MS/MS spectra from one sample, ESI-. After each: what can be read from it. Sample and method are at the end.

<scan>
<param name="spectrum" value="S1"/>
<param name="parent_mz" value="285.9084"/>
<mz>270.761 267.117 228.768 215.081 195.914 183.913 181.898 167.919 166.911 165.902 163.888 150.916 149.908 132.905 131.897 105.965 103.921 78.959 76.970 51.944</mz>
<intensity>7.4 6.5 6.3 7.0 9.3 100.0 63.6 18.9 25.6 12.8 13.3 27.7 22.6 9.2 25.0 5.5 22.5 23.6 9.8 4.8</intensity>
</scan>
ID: Reads as inorganic or metal-containing ion. Retention time: 79 s. Energy setting: 60.

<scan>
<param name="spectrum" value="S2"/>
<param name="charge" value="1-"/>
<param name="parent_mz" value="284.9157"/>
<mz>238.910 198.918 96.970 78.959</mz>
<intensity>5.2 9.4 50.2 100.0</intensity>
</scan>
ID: Reads as inorganic or metal-containing ion. Retention time: 79 s. Energy setting: 60.

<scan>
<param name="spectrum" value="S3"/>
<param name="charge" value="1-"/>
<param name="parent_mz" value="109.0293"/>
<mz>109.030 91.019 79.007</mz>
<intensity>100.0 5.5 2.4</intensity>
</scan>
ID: Ion C6H5O2-, likely [M-H]- of C6H6O2; structure open. A better scan would help confirm this. Retention time: 80 s. Energy setting: 60.
Chance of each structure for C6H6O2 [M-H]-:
  Catechol, Oc1ccccc1O (37%)
  2,4-Hexadienedial, O=CC=CC=CC=O (7%)
  hydroxycyclohexa-2,5-dienone, O=C1C=CCC=C1O (7%)
  something else (49%)

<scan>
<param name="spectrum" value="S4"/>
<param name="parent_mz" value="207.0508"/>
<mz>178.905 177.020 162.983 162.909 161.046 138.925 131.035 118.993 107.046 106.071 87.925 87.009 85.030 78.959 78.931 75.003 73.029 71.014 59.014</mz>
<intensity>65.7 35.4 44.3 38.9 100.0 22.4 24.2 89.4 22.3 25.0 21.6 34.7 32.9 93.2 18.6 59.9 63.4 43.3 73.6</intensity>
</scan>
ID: The ion is C7H11O7-. Some main peaks are unassigned, so the spectrum may be mixed. Retention time: 80 s. Energy setting: 60.

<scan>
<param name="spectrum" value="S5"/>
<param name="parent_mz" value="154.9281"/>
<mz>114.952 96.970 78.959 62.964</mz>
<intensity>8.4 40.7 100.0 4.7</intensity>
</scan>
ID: Reads as inorganic or metal-containing ion. Retention time: 80 s. Energy setting: 60.

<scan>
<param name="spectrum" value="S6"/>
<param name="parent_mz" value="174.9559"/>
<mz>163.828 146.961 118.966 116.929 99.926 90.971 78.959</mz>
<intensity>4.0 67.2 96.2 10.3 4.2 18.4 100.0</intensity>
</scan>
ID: Reads as inorganic or metal-containing ion. Retention time: 81 s. Energy setting: 60.

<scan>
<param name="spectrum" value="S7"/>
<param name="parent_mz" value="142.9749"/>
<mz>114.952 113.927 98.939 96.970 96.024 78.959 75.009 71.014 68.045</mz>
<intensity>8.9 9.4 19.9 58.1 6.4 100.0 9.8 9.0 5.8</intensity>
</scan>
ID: Ion formula probably CH4O6P-. Retention time: 82 s. Energy setting: 60.
Peak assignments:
  78.959: O3P- (CH2O2 + H2O lost)
  96.970: H2O4P- (CH2O2 lost)

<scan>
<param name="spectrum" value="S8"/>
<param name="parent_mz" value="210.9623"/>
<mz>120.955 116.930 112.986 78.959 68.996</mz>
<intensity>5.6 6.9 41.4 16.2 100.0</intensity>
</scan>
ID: Ion formula probably C2H5NaO8P-. This ion alone may not settle the call. Retention time: 82 s. Energy setting: 60.
Peak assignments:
  68.996: CH2NaO2-
  78.959: O3P-
  112.986: C2H2NaO4- (H3PO4 lost)

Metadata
Instrument: Thermo Q Exactive Orbitrap
Preparation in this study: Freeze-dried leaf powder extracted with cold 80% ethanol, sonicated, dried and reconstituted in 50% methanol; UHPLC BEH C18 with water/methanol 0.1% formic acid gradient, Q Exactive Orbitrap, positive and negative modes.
This injection: run type: standard; material: salicylic acid, abscisic acid, jasmonic acid, hydroxytyrosol mix; method: negative mode; chromatography: Reversed phase; ACQUITY UPLC BEH C18 (100 x 2.1mm,1.7um)
Data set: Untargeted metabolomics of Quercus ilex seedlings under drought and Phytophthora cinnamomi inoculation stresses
